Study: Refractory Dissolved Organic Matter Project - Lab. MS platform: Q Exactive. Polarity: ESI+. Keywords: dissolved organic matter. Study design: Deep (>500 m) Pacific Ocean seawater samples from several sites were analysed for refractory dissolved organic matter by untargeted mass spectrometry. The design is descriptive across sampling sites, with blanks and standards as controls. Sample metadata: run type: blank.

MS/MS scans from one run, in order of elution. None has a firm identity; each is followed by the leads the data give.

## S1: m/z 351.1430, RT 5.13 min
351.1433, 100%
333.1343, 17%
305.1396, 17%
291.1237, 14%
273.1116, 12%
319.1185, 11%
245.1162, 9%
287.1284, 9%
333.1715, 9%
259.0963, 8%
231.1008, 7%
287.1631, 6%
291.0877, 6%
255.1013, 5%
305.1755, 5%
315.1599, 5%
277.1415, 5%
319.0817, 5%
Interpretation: Composition C18H23O7+; not identified further. A better scan would help confirm this.

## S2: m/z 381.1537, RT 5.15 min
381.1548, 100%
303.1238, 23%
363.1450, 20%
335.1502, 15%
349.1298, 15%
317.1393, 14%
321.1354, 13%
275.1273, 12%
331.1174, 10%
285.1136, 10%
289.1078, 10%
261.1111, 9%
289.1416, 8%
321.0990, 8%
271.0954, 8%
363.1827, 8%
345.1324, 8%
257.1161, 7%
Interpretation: Tentative composition C19H25O8+. A better scan would help confirm this.

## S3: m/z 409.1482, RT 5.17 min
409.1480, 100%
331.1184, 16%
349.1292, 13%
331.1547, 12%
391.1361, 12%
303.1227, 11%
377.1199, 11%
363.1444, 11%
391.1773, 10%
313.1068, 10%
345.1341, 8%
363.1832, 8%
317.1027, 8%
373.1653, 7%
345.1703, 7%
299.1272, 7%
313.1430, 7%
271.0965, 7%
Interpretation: Composition C20H25O9+; not identified further. A better scan would help confirm this.

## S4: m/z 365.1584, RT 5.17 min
365.1581, 100% (C19H25O7+ precursor)
347.1487, 27%
319.1534, 21% (C18H23O5+ (CH2O2 lost))
305.1379, 17% (C17H21O5+ (C2H4O2 lost))
287.1268, 16% (C17H19O4+ (C2H6O3 lost))
333.1327, 13% (C18H21O6+ (CH4O lost))
301.1428, 13% (C18H21O4+ (CH2O2 + H2O lost))
305.1020, 12%
259.1322, 12% (C16H19O3+)
329.1376, 10% (C19H21O5+ (2 H2O lost))
287.0902, 9% (C16H15O5+ (C3H10O2 lost))
269.1166, 8% (C17H17O3+ (C2H8O4 lost))
245.1153, 8% (C15H17O3+)
315.1225, 8%
333.0961, 8%
259.0967, 8%
347.1113, 8%
319.1180, 8%
Interpretation: Likely formula C19H24O7 ([M+H]+, ion C19H25O7+).

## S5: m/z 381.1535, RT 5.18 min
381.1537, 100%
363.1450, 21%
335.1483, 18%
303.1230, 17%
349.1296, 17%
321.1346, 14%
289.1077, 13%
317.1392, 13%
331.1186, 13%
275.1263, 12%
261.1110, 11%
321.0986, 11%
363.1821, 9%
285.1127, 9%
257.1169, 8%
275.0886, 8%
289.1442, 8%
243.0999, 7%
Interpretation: Likely formula C19H24O8 ([M+H]+, ion C19H25O8+).

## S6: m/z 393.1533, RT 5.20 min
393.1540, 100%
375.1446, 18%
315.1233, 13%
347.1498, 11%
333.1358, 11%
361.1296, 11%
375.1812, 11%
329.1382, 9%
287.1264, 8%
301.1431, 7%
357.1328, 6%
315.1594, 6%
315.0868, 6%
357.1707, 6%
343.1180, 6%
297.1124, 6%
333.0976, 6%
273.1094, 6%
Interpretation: Tentative composition C20H25O8+.

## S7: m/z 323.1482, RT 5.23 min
323.1475, 100% (C17H23O6+ precursor)
305.1373, 29% (C17H21O5+ (H2O lost))
263.1270, 25% (C15H19O4+ (C2H4O2 lost))
277.1431, 23% (C16H21O4+ (CH2O2 lost))
245.1168, 22% (C15H17O3+ (C2H6O3 lost))
263.0894, 18% (C14H15O5+ (C3H8O lost))
259.1322, 16% (C16H19O3+ (CH2O2 + H2O lost))
291.1224, 16% (C16H19O5+ (CH4O lost))
217.0852, 13% (C13H13O3+)
273.1111, 12% (C16H17O4+ (CH6O2 lost))
217.1216, 11% (C14H17O2+)
245.0809, 11%
203.1067, 11% (C13H15O2+)
231.1017, 10%
249.1105, 10% (C14H17O4+ (C3H6O2 lost))
287.1266, 9% (C17H19O4+ (2 H2O lost))
305.1725, 8%
235.1313, 8% (C14H19O3+ (C3H4O3 lost))
Interpretation: Likely formula C17H22O6 ([M+H]+, ion C17H23O6+).

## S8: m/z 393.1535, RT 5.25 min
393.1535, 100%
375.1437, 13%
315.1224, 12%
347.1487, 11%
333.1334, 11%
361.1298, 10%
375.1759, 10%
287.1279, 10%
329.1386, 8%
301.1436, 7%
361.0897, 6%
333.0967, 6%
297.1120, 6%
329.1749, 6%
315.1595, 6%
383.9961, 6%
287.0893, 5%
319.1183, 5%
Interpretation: Composition C20H25O8+; not identified further.

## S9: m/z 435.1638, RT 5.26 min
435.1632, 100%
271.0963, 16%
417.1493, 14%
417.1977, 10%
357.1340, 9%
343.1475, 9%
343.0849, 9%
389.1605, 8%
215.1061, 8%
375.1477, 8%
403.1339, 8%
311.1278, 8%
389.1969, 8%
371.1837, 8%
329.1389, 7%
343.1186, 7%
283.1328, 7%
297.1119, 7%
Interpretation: Tentative composition C22H27O9+.

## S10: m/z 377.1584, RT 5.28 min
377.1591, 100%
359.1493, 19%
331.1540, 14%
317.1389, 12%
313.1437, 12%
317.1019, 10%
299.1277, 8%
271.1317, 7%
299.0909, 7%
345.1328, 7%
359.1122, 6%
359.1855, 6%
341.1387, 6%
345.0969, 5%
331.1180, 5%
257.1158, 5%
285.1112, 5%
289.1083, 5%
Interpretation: Composition C20H25O7+; not identified further. A better scan would help confirm this.

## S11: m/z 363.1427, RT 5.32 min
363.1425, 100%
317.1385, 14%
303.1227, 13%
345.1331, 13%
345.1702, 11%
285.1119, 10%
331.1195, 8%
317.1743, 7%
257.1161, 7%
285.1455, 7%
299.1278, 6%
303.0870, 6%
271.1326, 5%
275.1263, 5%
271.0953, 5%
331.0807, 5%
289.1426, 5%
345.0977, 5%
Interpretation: Likely formula C19H22O7 ([M+H]+, ion C19H23O7+).

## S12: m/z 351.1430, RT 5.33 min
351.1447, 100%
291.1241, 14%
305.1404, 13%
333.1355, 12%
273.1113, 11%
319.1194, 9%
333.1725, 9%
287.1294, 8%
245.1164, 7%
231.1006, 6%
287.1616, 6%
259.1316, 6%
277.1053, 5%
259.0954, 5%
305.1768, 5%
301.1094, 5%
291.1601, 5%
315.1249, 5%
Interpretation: No annotation.

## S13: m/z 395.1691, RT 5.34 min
395.1705, 100% (C20H27O8+ precursor)
377.1594, 25%
317.1371, 21% (C18H21O5+ (C2H6O3 lost))
363.1432, 19% (C19H23O7+ (CH4O lost))
335.1486, 18%
331.1529, 17% (C19H23O5+ (CH2O2 + H2O lost))
383.9987, 17%
349.1660, 16%
299.1266, 14% (C18H19O4+ (C2H8O4 lost))
271.1324, 12% (C17H19O3+)
359.1475, 12% (C20H23O6+ (2 H2O lost))
317.1010, 12% (C17H17O6+ (C3H10O2 lost))
345.1344, 12%
303.1210, 11% (C17H19O5+ (C3H8O3 lost))
285.1093, 11%
363.1060, 10%
335.1121, 9% (C17H19O7+ (C3H8O lost))
377.1218, 9%
Interpretation: Likely formula C20H26O8 ([M+H]+, ion C20H27O8+).

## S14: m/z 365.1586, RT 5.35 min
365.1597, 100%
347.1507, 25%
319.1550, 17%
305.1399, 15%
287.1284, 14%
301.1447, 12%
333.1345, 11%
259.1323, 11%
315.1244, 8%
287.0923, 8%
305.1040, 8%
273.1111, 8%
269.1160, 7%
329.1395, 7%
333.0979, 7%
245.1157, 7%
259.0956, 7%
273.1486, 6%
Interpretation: Composition C19H25O7+; not identified further. A better scan would help confirm this.

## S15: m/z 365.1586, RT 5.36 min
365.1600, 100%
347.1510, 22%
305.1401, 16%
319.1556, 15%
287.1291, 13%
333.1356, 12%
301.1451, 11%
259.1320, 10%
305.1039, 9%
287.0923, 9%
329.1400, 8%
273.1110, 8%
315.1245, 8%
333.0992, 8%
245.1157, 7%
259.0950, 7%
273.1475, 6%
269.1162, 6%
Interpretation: Composition C19H25O7+; not identified further. A better scan would help confirm this.

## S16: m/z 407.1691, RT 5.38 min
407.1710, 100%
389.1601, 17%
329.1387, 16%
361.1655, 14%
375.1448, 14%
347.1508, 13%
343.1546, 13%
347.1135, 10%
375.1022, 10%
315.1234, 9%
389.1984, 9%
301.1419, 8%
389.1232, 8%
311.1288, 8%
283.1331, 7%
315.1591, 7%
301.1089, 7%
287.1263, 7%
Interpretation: Unknown.

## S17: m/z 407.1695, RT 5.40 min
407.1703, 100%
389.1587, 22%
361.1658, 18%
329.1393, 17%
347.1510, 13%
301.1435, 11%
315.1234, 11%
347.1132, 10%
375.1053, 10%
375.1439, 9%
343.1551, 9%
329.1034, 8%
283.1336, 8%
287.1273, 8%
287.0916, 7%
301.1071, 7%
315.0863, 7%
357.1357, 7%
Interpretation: Tentative composition C21H27O8+. A better scan would help confirm this.

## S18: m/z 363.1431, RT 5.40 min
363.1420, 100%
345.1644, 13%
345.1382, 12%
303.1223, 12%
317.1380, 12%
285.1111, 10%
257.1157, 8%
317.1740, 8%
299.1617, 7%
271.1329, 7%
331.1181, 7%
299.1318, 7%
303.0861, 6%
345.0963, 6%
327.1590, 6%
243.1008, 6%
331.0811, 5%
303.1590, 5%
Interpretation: Likely formula C19H22O7 ([M+H]+, ion C19H23O7+).

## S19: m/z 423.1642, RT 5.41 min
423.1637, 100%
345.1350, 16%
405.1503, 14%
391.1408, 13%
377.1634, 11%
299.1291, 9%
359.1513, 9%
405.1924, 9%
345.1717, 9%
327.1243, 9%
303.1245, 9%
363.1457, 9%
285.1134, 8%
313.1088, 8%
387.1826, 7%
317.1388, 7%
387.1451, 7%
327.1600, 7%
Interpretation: Composition C21H27O9+; not identified further. A better scan would help confirm this.

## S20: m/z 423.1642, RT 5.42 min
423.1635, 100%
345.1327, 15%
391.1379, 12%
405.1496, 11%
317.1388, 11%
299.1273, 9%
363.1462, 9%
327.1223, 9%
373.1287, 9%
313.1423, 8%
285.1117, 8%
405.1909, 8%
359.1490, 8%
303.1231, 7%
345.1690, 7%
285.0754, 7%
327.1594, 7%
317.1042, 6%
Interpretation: Composition C21H27O9+; not identified further.

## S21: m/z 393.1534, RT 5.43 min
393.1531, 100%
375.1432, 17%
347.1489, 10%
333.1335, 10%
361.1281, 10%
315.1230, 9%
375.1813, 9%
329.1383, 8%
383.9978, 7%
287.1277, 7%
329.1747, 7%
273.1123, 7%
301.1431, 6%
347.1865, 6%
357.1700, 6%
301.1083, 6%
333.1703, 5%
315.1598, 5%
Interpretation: Likely formula C20H24O8 ([M+H]+, ion C20H25O8+).

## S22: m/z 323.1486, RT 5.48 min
323.1490, 100% (C17H23O6+ precursor)
305.1392, 30%
263.1272, 28% (C15H19O4+ (C2H4O2 lost))
277.1424, 27% (C16H21O4+ (CH2O2 lost))
245.1165, 27% (C15H17O3+ (C2H6O3 lost))
291.1237, 22%
263.0893, 16% (C14H15O5+ (C3H8O lost))
259.1320, 14% (C16H19O3+ (CH2O2 + H2O lost))
273.1122, 14%
231.1012, 13% (C14H15O3+ (C3H8O3 lost))
203.1057, 13% (C13H15O2+)
217.1216, 13% (C14H17O2+)
249.1109, 13% (C14H17O4+ (C3H6O2 lost))
245.0817, 12%
287.1281, 9%
217.0852, 9% (C13H13O3+)
277.1055, 9% (C15H17O5+ (C2H6O lost))
231.0664, 8%
Interpretation: Likely formula C17H22O6 ([M+H]+, ion C17H23O6+).

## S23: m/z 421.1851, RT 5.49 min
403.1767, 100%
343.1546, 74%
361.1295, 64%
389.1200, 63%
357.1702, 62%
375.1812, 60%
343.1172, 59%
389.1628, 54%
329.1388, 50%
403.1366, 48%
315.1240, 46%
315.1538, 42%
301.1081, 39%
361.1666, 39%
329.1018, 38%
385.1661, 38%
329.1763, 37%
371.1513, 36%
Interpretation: No confident match or formula.

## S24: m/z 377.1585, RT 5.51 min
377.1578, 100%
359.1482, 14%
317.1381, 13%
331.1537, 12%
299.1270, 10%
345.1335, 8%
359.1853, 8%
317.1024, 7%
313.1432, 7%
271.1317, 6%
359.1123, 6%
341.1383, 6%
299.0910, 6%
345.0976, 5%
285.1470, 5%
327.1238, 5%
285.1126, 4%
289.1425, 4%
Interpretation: Likely formula C20H24O7 ([M+H]+, ion C20H25O7+).

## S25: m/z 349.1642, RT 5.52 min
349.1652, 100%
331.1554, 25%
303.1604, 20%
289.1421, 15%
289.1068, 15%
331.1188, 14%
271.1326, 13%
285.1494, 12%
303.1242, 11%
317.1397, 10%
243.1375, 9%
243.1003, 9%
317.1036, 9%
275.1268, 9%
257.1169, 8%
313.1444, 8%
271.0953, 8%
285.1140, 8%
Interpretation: Composition C19H25O6+; not identified further. May be an in-source fragment.
